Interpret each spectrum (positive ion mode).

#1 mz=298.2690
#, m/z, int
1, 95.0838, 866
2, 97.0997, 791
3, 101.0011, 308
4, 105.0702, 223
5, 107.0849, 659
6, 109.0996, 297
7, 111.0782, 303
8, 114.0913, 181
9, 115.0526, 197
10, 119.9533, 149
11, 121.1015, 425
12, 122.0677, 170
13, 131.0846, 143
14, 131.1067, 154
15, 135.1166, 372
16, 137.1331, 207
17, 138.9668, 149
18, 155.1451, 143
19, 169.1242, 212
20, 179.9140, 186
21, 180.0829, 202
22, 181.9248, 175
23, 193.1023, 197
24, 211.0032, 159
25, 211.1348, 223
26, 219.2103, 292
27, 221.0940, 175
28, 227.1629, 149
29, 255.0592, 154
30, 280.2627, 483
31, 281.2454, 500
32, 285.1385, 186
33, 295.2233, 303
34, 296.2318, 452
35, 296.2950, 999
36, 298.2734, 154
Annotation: Ion formula C18H36NO2+; adduct and structure open. This scan alone may not settle the call. It comes off at 11.1 min.

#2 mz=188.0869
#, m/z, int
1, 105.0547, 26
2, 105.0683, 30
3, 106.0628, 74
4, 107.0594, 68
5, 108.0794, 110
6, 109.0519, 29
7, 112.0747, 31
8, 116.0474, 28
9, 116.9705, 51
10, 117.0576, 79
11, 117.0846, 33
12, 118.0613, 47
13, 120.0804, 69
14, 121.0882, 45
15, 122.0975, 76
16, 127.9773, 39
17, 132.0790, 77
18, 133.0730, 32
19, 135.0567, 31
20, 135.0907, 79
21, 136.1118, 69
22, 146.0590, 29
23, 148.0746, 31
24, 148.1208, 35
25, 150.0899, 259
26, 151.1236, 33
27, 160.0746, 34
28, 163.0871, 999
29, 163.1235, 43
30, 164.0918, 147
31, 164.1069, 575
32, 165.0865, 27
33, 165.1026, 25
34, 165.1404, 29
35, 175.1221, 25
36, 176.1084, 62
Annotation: Low-mass fragments fit 122.0975 C8H12N+. It comes off at 9.1 min.

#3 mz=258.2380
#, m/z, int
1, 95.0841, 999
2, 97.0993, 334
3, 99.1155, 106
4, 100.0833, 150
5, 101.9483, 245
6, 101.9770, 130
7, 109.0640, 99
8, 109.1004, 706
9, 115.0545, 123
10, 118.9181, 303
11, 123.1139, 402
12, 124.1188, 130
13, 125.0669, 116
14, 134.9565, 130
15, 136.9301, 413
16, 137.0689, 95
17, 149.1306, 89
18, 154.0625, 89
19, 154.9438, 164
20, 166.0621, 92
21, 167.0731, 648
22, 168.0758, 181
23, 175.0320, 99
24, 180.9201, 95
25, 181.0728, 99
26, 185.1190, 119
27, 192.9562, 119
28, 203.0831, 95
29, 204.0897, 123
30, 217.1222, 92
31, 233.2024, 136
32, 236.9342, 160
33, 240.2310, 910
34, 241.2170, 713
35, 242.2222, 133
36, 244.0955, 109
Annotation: Best ion formula, uncertain: C15H32NO2+. This scan alone may not settle the call. It comes off at 9.9 min.

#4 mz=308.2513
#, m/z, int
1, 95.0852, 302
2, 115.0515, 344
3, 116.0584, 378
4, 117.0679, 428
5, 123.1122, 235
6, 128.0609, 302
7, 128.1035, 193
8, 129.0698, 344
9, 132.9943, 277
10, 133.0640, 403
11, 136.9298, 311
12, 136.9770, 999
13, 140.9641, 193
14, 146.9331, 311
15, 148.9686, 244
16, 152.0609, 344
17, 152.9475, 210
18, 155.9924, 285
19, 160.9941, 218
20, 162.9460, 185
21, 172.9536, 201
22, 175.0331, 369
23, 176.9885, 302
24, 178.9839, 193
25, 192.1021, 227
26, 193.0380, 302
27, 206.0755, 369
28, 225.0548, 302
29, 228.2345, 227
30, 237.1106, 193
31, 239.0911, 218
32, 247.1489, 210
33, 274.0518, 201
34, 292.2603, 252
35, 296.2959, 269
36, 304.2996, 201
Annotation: Best ion formula, uncertain: C17H35NNaO2+. Another ion of the same compound would help confirm this. It comes off at 11.2 min.

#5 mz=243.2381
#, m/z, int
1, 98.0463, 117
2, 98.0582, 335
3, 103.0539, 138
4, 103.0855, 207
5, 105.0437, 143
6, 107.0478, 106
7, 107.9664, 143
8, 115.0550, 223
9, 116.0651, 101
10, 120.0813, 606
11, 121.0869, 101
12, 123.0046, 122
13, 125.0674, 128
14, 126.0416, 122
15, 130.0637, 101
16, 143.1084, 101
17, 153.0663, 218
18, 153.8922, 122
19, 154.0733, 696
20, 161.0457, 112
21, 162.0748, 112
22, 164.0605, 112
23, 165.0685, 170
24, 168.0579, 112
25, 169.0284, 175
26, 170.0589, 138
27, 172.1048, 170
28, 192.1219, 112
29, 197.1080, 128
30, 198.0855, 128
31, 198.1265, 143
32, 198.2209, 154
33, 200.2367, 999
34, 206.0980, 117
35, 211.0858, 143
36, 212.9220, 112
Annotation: Unassigned. It comes off at 10.7 min.

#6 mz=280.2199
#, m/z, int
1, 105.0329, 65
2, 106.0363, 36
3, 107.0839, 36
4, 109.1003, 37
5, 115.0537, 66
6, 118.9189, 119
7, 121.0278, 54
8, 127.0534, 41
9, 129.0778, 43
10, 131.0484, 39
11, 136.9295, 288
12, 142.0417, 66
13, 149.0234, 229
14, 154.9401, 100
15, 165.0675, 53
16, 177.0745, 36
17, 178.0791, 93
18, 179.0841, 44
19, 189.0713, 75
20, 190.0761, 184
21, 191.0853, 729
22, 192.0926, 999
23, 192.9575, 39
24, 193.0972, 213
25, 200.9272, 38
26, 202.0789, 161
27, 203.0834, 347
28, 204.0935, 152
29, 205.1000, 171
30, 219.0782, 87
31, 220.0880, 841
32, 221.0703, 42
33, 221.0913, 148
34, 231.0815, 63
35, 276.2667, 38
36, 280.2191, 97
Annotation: Best ion formula, uncertain: C15H31NNaO2+. Another ion of the same compound would help confirm this. Some main peaks are unassigned, so the spectrum may be mixed. It comes off at 9.9 min.

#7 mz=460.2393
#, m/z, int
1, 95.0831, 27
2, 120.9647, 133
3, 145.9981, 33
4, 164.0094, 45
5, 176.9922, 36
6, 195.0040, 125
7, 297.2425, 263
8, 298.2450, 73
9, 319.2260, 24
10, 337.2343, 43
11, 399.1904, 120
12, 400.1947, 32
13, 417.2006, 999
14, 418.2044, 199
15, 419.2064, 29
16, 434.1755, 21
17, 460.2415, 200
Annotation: C20H40NNaO7P+; most likely C20H40NO7P as [M+Na]+. No structure assigned. (p = 0.98). It comes off at 9.3 min.
Peaks:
- 460.2415 C20H40NNaO7P+ (precursor)
- 417.2006 C18H35NaO7P+ (C2H5N lost)
- 399.1904 C18H33NaO6P+ (C2H7NO lost)
- 337.2343 C18H34NaO4+
- 297.2425 C18H33O3+

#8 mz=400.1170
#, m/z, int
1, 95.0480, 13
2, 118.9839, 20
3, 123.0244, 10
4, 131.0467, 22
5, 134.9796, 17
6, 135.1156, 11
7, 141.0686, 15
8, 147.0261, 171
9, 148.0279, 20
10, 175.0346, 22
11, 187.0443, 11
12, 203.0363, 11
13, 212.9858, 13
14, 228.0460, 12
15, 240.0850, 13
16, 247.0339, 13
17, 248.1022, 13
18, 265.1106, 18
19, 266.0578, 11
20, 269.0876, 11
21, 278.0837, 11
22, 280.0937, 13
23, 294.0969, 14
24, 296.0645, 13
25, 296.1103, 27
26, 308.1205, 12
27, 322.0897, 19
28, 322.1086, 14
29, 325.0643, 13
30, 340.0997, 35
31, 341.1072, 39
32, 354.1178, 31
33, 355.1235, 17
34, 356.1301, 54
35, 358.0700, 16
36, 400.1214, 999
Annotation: Neutral losses: CO2 to 356.1301, C2H4O2 to 340.0997. It comes off at 9.5 min.

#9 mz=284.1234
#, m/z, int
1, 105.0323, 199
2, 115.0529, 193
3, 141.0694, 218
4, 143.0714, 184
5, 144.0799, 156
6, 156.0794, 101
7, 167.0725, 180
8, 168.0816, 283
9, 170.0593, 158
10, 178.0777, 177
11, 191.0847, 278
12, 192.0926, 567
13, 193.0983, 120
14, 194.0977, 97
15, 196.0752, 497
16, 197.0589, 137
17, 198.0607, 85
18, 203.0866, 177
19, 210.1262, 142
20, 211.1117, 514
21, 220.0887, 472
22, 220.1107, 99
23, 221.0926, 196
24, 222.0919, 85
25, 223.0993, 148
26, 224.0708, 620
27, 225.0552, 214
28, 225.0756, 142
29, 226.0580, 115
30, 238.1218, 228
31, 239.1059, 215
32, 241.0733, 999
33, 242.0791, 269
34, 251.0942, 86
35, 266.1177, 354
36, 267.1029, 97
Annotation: Likely calcium adduct ion: CaC11H25O4Na+. (p = 0.68). It comes off at 10.1 min.

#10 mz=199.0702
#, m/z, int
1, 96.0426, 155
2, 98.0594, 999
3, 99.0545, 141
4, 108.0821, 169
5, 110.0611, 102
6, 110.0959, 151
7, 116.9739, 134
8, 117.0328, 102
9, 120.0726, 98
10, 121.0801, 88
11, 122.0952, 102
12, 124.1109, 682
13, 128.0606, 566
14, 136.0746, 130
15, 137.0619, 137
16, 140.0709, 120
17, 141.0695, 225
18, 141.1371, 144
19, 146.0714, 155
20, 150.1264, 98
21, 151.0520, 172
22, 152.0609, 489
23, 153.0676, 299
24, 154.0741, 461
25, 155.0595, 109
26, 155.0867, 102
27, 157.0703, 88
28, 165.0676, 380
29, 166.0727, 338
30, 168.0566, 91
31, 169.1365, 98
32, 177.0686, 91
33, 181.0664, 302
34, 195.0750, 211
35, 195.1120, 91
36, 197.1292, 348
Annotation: Low-mass fragments fit 110.0611 C6H8NO+. It comes off at 8.8 min.

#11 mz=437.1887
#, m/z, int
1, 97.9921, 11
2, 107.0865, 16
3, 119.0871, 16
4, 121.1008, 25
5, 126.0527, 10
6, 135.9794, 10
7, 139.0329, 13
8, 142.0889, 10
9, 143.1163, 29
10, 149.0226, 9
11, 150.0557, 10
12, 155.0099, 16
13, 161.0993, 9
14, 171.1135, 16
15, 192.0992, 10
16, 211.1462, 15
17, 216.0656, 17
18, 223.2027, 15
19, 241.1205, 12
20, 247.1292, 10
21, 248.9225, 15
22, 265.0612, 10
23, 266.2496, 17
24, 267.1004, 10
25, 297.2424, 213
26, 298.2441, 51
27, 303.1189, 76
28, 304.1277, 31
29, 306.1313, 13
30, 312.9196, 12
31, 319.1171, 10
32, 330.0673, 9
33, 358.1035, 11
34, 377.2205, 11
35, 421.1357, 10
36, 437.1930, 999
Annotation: Best ion formula, uncertain: C24H30NaO6+. This scan alone may not settle the call. It comes off at 9.4 min.

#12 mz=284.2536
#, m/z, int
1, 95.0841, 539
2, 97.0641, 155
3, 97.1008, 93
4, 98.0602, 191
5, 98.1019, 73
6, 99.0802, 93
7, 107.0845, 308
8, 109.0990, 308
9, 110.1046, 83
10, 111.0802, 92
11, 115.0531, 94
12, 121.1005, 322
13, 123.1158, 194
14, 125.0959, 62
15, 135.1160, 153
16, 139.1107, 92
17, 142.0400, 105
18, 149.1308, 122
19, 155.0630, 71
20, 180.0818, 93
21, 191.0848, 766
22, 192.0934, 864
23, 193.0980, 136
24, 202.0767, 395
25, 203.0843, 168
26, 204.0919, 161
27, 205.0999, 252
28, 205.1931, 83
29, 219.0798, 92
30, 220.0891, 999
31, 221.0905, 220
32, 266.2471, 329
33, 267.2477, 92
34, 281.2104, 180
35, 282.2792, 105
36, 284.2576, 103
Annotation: Ion formula C17H34NO2+; adduct and structure open. This scan alone may not settle the call. Some main peaks are unassigned, so the spectrum may be mixed. It comes off at 10.4 min.

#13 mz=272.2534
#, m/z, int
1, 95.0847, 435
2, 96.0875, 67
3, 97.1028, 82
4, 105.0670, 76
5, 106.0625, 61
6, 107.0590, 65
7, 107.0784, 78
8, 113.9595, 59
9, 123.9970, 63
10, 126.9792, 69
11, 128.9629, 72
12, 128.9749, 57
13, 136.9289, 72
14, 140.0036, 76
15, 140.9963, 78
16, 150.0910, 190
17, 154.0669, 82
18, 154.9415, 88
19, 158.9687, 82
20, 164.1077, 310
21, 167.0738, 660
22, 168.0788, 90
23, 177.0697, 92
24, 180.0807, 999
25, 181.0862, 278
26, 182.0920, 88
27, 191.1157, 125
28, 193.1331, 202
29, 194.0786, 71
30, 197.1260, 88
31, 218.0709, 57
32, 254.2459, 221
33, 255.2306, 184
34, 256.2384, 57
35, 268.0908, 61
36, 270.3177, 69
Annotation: Best ion formula, uncertain: C16H34NO2+. This scan alone may not settle the call. Some main peaks are unassigned, so the spectrum may be mixed. It comes off at 10.6 min.

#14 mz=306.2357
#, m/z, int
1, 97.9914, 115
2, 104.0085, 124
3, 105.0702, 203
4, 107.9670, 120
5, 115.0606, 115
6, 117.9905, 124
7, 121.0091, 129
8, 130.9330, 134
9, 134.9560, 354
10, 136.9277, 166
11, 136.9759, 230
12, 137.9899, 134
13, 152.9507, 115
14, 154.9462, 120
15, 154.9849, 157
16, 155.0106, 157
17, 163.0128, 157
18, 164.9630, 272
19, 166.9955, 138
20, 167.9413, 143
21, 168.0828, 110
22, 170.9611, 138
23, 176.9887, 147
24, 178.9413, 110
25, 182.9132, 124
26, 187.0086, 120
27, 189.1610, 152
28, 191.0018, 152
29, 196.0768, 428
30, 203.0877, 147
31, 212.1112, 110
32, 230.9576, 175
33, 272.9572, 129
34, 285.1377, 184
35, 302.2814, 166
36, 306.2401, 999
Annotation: Best ion formula, uncertain: C17H33NNaO2+. Another ion of the same compound would help confirm this. Some main peaks are unassigned, so the spectrum may be mixed. It comes off at 10.4 min.

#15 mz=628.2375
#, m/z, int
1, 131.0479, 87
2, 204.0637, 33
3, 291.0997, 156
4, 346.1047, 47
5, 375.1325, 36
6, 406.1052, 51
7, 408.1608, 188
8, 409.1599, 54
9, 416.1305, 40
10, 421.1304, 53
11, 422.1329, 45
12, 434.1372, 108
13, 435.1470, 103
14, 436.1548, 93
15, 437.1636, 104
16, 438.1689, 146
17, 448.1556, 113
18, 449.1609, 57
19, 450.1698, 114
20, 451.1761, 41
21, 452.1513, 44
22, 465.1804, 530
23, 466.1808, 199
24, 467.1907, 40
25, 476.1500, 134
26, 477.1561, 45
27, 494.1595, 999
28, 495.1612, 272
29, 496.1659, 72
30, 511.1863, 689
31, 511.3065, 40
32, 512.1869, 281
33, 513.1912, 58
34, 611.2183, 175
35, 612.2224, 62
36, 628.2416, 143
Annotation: Tentative formulas, best first: C25H42NO17+ (score 0.26, explains 100%); C32H38NO12+ (score 0.16, explains 95%). It comes off at 8.0 min.

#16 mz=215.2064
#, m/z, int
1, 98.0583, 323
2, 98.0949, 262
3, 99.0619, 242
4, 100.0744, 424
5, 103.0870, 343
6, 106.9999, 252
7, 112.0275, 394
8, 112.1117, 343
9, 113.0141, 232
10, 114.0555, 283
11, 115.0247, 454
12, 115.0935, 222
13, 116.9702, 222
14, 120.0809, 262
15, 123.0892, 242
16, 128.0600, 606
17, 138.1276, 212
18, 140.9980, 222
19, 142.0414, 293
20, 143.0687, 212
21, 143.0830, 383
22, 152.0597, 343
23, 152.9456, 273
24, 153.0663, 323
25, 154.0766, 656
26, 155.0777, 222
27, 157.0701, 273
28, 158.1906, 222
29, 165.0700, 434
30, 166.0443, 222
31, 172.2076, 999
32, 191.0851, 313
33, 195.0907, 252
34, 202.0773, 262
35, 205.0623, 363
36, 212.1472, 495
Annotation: Unknown. It comes off at 9.4 min.

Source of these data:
Source: Photorhabdus or Xenorhabdus
Acquired on: impact
Preparation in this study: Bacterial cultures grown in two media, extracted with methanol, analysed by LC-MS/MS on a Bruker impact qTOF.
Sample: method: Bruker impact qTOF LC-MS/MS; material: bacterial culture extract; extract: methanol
Project: PhotoXeno Thai screen
MassIVE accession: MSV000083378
